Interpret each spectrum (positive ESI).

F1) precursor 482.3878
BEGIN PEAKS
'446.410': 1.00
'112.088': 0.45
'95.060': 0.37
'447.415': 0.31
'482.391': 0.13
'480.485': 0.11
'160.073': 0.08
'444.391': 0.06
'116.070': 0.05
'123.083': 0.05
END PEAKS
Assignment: Neutral losses: HCl to 446.410. Fragments with one fitting formula: 95.060 C5H7N2+. No confident formula. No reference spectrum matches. RT = 481 s

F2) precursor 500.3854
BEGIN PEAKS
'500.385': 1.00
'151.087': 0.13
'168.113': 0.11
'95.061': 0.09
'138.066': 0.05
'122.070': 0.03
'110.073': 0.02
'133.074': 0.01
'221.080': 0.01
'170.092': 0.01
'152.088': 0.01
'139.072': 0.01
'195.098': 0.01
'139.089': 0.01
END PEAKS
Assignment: Fragments with one fitting formula: 170.092 C7H12N3O2+, 168.113 C8H14N3O+, 151.087 C8H11N2O+, 138.066 C6H8N3O+, 95.061 C5H7N2+. Tentative formulas, best first: C30H50N3O3+, score 0.32. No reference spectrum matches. RT = 481 s

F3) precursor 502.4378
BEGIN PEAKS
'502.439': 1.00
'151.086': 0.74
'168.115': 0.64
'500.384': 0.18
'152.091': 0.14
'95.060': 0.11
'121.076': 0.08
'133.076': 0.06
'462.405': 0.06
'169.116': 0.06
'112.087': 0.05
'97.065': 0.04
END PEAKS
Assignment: Fragments with one fitting formula: 133.076 C8H9N2+, 121.076 C7H9N2+, 112.087 C5H10N3+, 97.065 C6H9O+. Tentative formulas, best first: C31H56N3O2+, score 0.44. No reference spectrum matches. RT = 477 s

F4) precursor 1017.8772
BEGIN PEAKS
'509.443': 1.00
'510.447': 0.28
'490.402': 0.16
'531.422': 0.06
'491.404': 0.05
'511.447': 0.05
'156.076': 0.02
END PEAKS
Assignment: Likely formula C29H56N4O3 ([2M+H]+, ion C58H113N8O6+). Another ion of the same compound would help confirm this. Confidence 0.80. RT = 467 s.
Fragment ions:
m/z 509.443 C29H57N4O3+

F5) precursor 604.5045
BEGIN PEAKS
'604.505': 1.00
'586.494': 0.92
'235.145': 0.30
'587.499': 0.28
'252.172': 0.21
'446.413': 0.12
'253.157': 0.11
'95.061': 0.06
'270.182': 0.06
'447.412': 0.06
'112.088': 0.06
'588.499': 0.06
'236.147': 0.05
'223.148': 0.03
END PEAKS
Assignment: Neutral losses: H2O to 586.494. Fragments with one fitting formula: 95.061 C5H7N2+. No confident formula. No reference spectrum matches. RT = 465 s

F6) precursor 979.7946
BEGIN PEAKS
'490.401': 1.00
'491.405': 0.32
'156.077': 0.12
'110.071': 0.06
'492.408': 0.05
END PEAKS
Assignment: Ion formula probably C58H103N6O6+. Another ion of the same compound would help confirm this. Confidence 0.70. RT = 468 s.
Fragment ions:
m/z 110.071 C5H8N3+
m/z 156.077 C6H10N3O2+
m/z 490.401 C29H52N3O3+

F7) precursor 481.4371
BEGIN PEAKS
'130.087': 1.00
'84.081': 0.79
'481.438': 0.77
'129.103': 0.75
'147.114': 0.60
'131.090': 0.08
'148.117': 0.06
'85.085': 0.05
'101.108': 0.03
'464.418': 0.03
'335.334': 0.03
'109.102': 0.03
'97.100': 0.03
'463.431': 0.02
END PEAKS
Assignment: Likely formula C29H56N2O3 ([M+H]+, ion C29H57N2O3+). Confidence 0.99. RT = 463 s.
Fragment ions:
m/z 84.081 C5H10N+
m/z 129.103 C6H13N2O+
m/z 130.087 C6H12NO2+
m/z 147.114 C6H15N2O2+
m/z 481.438 C29H57N2O3+ (precursor)

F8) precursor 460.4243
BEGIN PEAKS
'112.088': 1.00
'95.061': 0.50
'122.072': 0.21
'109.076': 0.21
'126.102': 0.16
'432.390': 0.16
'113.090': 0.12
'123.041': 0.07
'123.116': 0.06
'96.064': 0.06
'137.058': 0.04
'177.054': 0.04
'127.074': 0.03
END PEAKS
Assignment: Fragments with one fitting formula: 126.102 C6H12N3+, 112.088 C5H10N3+, 109.076 C6H9N2+, 95.061 C5H7N2+. No confident formula. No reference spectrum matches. RT = 483 s

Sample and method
Instrument: maXis
Method: LC-MS/MS positive mode, maXis Q-ToF
Run type: standard
Material: synthetic N-acyl amide mixture from C23:1 fatty acid
Data set: Synthetic mixtures of acyl amides
